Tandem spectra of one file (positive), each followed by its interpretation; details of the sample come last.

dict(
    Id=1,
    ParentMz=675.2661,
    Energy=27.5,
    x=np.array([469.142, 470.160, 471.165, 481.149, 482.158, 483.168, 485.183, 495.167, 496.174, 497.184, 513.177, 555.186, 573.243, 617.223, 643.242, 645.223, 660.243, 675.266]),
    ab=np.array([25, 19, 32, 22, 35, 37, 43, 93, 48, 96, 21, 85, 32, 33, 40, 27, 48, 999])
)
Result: Losses from the precursor: CH4O to 643.242. Ranked ion formulas (unconfirmed): C35H39N4O10+, score 0.21. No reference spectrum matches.

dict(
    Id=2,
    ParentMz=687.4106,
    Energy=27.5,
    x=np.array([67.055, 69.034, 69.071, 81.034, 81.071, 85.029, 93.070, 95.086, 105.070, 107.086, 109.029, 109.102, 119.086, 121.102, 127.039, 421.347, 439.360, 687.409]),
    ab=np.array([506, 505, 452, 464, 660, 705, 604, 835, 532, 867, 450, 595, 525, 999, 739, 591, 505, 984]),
    ann=["C5H7+", "C4H5O+", "C5H9+", "C5H5O+", "C6H9+", "C4H5O2+", "C7H9+", "C7H11+", "C8H9+", "C8H11+", "C6H5O2+", "C8H13+", "C9H11+", "C9H13+", "C6H7O3+", "C30H45O+", "", "C39H59O10+ (precursor)"]
)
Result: Best ion formula, uncertain: C39H59O10+.

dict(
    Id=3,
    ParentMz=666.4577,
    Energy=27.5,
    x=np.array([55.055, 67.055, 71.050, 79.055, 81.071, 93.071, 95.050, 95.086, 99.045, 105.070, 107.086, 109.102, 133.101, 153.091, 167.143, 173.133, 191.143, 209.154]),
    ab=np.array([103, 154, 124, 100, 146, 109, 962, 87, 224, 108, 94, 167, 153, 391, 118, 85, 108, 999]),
    ann=["C4H7+", "C5H7+", "C4H7O+", "C6H7+", "C6H9+", "C7H9+", "C6H7O+", "C7H11+", "C5H7O2+", "C8H9+", "C8H11+", "C8H13+", "C10H13+", "C9H13O2+", "C11H19O+", "C13H17+", "C13H19O+", "C13H21O2+"]
)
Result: Ion C37H64NO9+, likely [M+NH4]+ of C37H60O9; structure open.

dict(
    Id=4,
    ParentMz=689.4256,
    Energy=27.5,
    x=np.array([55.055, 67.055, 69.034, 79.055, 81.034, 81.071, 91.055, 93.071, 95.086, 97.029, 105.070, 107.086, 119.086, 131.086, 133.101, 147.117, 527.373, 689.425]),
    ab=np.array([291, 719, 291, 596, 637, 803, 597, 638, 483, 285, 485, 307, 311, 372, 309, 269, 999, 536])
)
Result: Losses from the precursor: C6H10O5 to 527.373. Fragments with one fitting formula: 147.117 C11H15+, 133.101 C10H13+, 131.086 C10H11+, 119.086 C9H11+, 107.086 C8H11+, 105.070 C8H9+, 97.029 C5H5O2+, 95.086 C7H11+, 93.071 C7H9+, 91.055 C7H7+. Often a marker: 91.055 (benzyl or tropylium); isomers are possible. No formula scored well. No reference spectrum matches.

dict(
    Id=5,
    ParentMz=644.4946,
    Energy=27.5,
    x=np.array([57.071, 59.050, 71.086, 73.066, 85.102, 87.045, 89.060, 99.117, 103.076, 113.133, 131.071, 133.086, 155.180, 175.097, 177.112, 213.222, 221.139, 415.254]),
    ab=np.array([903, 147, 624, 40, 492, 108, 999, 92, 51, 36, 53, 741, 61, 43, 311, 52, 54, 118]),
    ann=["C4H9+", "C3H7O+", "C5H11+", "C4H9O+", "C6H13+", "C4H7O2+", "C4H9O2+", "C7H15+", "C5H11O2+", "", "C6H11O3+", "C6H13O3+", "C11H23+", "C8H15O4+", "C8H17O4+", "C14H29O+", "C10H21O5+", "C18H39O10+"]
)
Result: [M+NH4]+ of C32H66O11; a weak lead is CCCCCCCCCCCCOCCOCCOCCOCCOCCOCCOCCOCCOCCOCCO or something close to it. Likely class: Organooxygen compounds.
Chance of each structure for C32H66O11 [M+NH4]+: CCCCCCCCCCCCOCCOCCOCCOCCOCCOCCOCCOCCOCCOCCO, p=52%; none of these, p=48%

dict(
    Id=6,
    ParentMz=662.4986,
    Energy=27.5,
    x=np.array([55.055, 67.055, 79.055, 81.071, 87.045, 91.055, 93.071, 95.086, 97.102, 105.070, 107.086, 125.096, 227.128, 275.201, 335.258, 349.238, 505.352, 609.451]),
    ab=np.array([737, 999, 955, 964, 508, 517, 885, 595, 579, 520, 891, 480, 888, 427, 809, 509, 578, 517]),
    ann=["C4H7+", "C5H7+", "C6H7+", "C6H9+", "C4H7O2+", "C7H7+", "C7H9+", "C7H11+", "C7H13+", "C8H9+", "C8H11+", "C8H13O+", "C12H19O4+", "C18H27O2+", "C21H35O3+", "C21H33O4+", "C30H49O6+", "C39H61O5+ (loss of 2 H2O + NH3)"]
)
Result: Best ion formula, uncertain: C39H68NO7+.

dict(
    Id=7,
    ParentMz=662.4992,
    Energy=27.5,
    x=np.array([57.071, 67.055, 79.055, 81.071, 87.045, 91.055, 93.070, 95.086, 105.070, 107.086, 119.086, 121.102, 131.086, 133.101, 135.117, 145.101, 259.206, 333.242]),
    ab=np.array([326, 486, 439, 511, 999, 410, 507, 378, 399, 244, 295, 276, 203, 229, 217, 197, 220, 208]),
    ann=["C4H9+", "C5H7+", "C6H7+", "C6H9+", "C4H7O2+", "C7H7+", "C7H9+", "C7H11+", "C8H9+", "C8H11+", "C9H11+", "C9H13+", "C10H11+", "C10H13+", "C10H15+", "C11H13+", "C18H27O+", ""]
)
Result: Best ion formula, uncertain: C39H68NO7+.

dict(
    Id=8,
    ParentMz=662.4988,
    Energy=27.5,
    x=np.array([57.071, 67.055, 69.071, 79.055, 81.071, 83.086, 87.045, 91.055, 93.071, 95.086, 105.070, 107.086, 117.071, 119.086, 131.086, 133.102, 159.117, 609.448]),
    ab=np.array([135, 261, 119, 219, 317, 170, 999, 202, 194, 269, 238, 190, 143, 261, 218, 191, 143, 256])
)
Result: Fragments with one fitting formula: 159.117 C12H15+, 133.102 C10H13+, 131.086 C10H11+, 119.086 C9H11+, 117.071 C9H9+, 107.086 C8H11+, 105.070 C8H9+, 95.086 C7H11+, 91.055 C7H7+, 87.045 C4H7O2+, 83.086 C6H11+. Often a marker: 91.055 (benzyl or tropylium); isomers are possible. No formula scored well. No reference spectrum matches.

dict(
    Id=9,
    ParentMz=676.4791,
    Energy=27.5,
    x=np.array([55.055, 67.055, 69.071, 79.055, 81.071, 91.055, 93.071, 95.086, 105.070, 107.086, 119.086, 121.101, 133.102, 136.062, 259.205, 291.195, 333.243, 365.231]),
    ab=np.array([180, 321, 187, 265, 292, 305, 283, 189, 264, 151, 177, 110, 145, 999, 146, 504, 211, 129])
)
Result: Fragments with one fitting formula: 136.062 C5H6N5+, 133.102 C10H13+, 121.101 C9H13+, 119.086 C9H11+, 107.086 C8H11+, 105.070 C8H9+, 95.086 C7H11+, 93.071 C7H9+, 91.055 C7H7+. Often a marker: 136.062 (protonated adenine), 91.055 (benzyl or tropylium); isomers are possible. No formula scored well. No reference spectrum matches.

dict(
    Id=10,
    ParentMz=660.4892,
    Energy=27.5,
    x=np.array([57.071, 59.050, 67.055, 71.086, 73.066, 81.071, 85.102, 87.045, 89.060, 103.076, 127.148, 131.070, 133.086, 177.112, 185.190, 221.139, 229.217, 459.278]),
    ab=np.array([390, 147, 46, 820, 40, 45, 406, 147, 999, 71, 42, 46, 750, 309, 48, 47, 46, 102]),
    ann=["C4H9+", "C3H7O+", "C5H7+", "C5H11+", "C4H9O+", "C6H9+", "C6H13+", "C4H7O2+", "C4H9O2+", "C5H11O2+", "C9H19+", "C6H11O3+", "C6H13O3+", "C8H17O4+", "C12H25O+", "C10H21O5+", "C14H29O2+", ""]
)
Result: [M+NH4]+ of C32H66O12; a weak lead is CCCCCCCCCCOCCOCCOCCOCCOCCOCCOCCOCCOCCOCCOCCO or something close to it. Likely class: Organooxygen compounds.
Chance of each structure for C32H66O12 [M+NH4]+: CCCCCCCCCCOCCOCCOCCOCCOCCOCCOCCOCCOCCOCCOCCO, p=59%; none of these, p=41%

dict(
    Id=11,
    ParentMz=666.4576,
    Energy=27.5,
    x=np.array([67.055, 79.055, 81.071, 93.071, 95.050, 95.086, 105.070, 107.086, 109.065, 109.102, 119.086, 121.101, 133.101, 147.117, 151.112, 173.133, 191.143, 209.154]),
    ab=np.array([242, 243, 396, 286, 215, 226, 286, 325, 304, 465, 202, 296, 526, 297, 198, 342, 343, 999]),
    ann=["C5H7+", "C6H7+", "C6H9+", "C7H9+", "C6H7O+", "C7H11+", "C8H9+", "C8H11+", "C7H9O+", "C8H13+", "C9H11+", "C9H13+", "C10H13+", "C11H15+", "C10H15O+", "C13H17+", "C13H19O+", "C13H21O2+"]
)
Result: Ion C37H64NO9+, likely [M+NH4]+ of C37H60O9; structure open.

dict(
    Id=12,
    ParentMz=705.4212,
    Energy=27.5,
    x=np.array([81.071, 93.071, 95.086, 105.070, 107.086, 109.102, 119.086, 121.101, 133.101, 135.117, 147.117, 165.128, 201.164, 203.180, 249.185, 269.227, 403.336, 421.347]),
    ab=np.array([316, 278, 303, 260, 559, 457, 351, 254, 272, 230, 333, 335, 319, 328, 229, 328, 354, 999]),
    ann=["C6H9+", "C7H9+", "C7H11+", "C8H9+", "C8H11+", "C8H13+", "C9H11+", "C9H13+", "C10H13+", "C10H15+", "C11H15+", "C11H17O+", "C15H21+", "C15H23+", "C16H25O2+", "C20H29+", "C30H43+", "C30H45O+"]
)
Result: Ion C39H61O11+, likely [M+H]+ of C39H60O11; structure open.

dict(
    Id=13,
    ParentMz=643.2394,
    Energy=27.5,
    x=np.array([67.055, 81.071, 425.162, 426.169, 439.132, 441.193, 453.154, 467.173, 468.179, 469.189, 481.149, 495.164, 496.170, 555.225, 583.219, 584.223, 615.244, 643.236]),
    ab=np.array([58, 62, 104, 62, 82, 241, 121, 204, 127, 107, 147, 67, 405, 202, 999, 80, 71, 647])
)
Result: Losses from the precursor: C2H4O2 to 583.219. No formula scored well. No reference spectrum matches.

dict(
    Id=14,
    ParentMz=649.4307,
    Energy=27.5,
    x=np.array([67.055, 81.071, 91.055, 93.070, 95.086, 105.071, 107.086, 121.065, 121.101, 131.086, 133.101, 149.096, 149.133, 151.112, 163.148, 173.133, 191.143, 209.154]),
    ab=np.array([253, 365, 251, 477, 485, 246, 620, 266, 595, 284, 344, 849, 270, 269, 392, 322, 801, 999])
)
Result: Ranked ion formulas (unconfirmed): C37H61O9+, score 0.82. If right, neutral C37H60O9, [M+H]+. Under C37H61O9+: fragments: 209.154 C13H21O2+, 191.143 C13H19O+, 173.133 C13H17+, 163.148 C12H19+, 151.112 C10H15O+, 149.133 C11H17+, 149.096 C10H13O+, 133.101 C10H13+, 131.086 C10H11+, 121.101 C9H13+, 121.065 C8H9O+, 107.086 C8H11+, 105.071 C8H9+, 95.086 C7H11+, 93.070 C7H9+, 91.055 C7H7+, 81.071 C6H9+, 67.055 C5H7+. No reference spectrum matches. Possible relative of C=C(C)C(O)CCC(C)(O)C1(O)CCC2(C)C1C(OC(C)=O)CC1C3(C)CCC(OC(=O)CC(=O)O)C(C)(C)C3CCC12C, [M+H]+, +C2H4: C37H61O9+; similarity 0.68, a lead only.

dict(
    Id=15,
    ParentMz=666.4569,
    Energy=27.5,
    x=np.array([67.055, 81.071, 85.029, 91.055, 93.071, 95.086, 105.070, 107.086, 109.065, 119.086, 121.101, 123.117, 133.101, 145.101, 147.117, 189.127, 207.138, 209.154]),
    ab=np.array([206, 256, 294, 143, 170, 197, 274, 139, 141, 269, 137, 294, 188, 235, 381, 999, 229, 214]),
    ann=["C5H7+", "C6H9+", "C4H5O2+", "C7H7+", "C7H9+", "C7H11+", "C8H9+", "C8H11+", "C7H9O+", "C9H11+", "C9H13+", "C9H15+", "C10H13+", "C11H13+", "C11H15+", "C13H17O+", "C13H19O2+", "C13H21O2+"]
)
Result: Ion C37H64NO9+, likely [M+NH4]+ of C37H60O9; structure open.

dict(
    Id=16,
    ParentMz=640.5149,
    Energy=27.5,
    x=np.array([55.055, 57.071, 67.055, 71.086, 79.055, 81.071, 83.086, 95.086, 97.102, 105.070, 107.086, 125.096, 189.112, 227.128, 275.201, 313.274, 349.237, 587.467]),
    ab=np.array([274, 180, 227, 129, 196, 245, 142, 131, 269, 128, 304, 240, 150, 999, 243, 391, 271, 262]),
    ann=["C4H7+", "C4H9+", "C5H7+", "C5H11+", "C6H7+", "C6H9+", "C6H11+", "C7H11+", "C7H13+", "C8H9+", "C8H11+", "C8H13O+", "C9H17O4+", "C12H19O4+", "C18H27O2+", "C19H37O3+", "C21H33O4+", "C37H63O5+ (loss of 2 H2O + NH3)"]
)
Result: Best ion formula, uncertain: C37H70NO7+.

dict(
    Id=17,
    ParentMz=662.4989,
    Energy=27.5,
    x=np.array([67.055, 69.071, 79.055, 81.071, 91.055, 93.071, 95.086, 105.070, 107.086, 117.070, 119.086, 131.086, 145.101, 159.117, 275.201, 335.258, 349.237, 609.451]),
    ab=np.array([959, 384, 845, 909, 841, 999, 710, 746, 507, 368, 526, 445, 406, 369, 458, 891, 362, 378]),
    ann=["C5H7+", "C5H9+", "C6H7+", "C6H9+", "C7H7+", "C7H9+", "C7H11+", "C8H9+", "C8H11+", "C9H9+", "C9H11+", "C10H11+", "C11H13+", "C12H15+", "C18H27O2+", "C21H35O3+", "", ""]
)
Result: Best ion formula, uncertain: C39H68NO7+.

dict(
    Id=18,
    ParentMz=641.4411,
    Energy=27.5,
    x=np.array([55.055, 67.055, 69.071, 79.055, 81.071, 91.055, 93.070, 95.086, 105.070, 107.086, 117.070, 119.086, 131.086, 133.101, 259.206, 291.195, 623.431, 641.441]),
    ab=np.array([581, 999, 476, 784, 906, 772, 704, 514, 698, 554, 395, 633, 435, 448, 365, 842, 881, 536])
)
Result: Losses from the precursor: H2O to 623.431. Fragments with one fitting formula: 133.101 C10H13+, 131.086 C10H11+, 119.086 C9H11+, 117.070 C9H9+, 107.086 C8H11+, 105.070 C8H9+, 95.086 C7H11+, 93.070 C7H9+, 91.055 C7H7+. Often a marker: 91.055 (benzyl or tropylium); isomers are possible. No formula scored well. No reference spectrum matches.

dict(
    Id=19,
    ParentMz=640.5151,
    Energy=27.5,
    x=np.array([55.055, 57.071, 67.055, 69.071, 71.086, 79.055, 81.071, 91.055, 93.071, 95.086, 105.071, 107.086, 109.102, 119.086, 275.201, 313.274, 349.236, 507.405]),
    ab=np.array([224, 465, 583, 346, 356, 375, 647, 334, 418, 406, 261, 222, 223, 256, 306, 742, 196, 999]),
    ann=["C4H7+", "C4H9+", "C5H7+", "C5H9+", "C5H11+", "C6H7+", "C6H9+", "C7H7+", "C7H9+", "C7H11+", "C8H9+", "C8H11+", "C8H13+", "C9H11+", "C18H27O2+", "C19H37O3+", "", "C31H55O5+"]
)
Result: Ion C37H70NO7+, likely [M+NH4]+ of C37H66O7; structure open.

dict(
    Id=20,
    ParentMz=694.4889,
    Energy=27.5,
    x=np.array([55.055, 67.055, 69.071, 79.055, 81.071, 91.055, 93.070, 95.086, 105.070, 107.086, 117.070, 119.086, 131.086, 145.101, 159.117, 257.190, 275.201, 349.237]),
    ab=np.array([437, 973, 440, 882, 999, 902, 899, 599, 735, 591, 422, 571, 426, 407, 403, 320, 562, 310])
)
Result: Fragments with one fitting formula: 159.117 C12H15+, 145.101 C11H13+, 131.086 C10H11+, 119.086 C9H11+, 117.070 C9H9+, 107.086 C8H11+, 105.070 C8H9+, 95.086 C7H11+, 93.070 C7H9+, 91.055 C7H7+. Often a marker: 91.055 (benzyl or tropylium); isomers are possible. No formula scored well. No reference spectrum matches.

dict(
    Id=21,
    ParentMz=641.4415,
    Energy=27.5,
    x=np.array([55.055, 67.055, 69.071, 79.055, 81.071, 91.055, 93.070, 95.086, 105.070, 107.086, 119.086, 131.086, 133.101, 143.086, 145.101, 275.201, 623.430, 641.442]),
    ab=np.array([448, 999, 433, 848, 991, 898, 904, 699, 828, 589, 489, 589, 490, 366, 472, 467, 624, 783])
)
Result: Fragments with one fitting formula: 145.101 C11H13+, 143.086 C11H11+, 133.101 C10H13+, 131.086 C10H11+, 119.086 C9H11+, 107.086 C8H11+, 105.070 C8H9+, 95.086 C7H11+, 93.070 C7H9+, 91.055 C7H7+. Often a marker: 91.055 (benzyl or tropylium); isomers are possible. No formula scored well. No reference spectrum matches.

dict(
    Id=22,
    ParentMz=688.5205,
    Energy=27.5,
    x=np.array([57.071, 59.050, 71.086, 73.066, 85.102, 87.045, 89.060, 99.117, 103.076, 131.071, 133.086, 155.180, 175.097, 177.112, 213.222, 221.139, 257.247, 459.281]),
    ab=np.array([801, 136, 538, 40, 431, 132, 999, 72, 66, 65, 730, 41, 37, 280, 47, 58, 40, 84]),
    ann=["C4H9+", "C3H7O+", "C5H11+", "C4H9O+", "C6H13+", "C4H7O2+", "C4H9O2+", "C7H15+", "C5H11O2+", "C6H11O3+", "C6H13O3+", "C11H23+", "", "C8H17O4+", "C14H29O+", "C10H21O5+", "C16H33O2+", "C20H43O11+"]
)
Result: [M+NH4]+ of C34H70O12; a weak lead is CCCCCCCCCCCCOCCOCCOCCOCCOCCOCCOCCOCCOCCOCCOCCO or something close to it. Likely class: Organooxygen compounds.
Chance of each structure for C34H70O12 [M+NH4]+: CCCCCCCCCCCCOCCOCCOCCOCCOCCOCCOCCOCCOCCOCCOCCO, p=56%; none of these, p=44%

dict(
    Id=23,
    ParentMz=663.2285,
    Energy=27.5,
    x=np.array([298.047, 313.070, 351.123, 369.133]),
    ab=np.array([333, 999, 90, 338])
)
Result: Ion C32H39O15+, likely [M+H]+ of C32H38O15; structure open.

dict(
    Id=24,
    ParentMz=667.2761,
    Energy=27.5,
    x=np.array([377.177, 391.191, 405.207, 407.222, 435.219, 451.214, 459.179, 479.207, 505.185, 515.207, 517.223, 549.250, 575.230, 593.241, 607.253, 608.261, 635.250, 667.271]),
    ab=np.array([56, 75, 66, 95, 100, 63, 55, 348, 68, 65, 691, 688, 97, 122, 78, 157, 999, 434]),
    ann=["", "C25H27O4+", "C26H29O4+", "C26H31O4+", "", "C28H27N4O2+", "", "C28H31O7+", "", "C31H31O7+", "", "", "C34H31N4O5+ (loss of C3H8O3)", "C34H33N4O6+ (loss of C3H6O2)", "", "", "C36H35N4O7+ (loss of CH4O)", "C37H39N4O8+ (precursor)"]
)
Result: Ion C37H39N4O8+, likely [M+H]+ of C37H38N4O8; structure open. Likely class: Tetrapyrroles and derivatives.

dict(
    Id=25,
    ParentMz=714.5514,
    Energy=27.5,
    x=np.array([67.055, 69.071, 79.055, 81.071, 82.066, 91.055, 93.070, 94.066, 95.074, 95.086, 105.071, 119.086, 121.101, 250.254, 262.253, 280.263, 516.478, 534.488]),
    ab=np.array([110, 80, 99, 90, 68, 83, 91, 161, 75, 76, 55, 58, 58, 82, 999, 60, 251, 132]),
    ann=["C5H7+", "C5H9+", "C6H7+", "C6H9+", "C5H8N+", "C7H7+", "C7H9+", "C6H8N+", "", "C7H11+", "C8H9+", "C9H11+", "C9H13+", "C17H32N+", "C18H32N+", "C18H34NO+", "C34H62NO2+", "C34H64NO3+"]
)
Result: A weak lead: HexCer 34:2;O3, C40H75NO9, [M+H]+.

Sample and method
Source given for the study: Pterocarpus macrocarpus
Mass spectrometer: Q Exactive
Data set: Reference metabolome of Pterocarpus macrocarpus, several tissues, redundant spectra removed
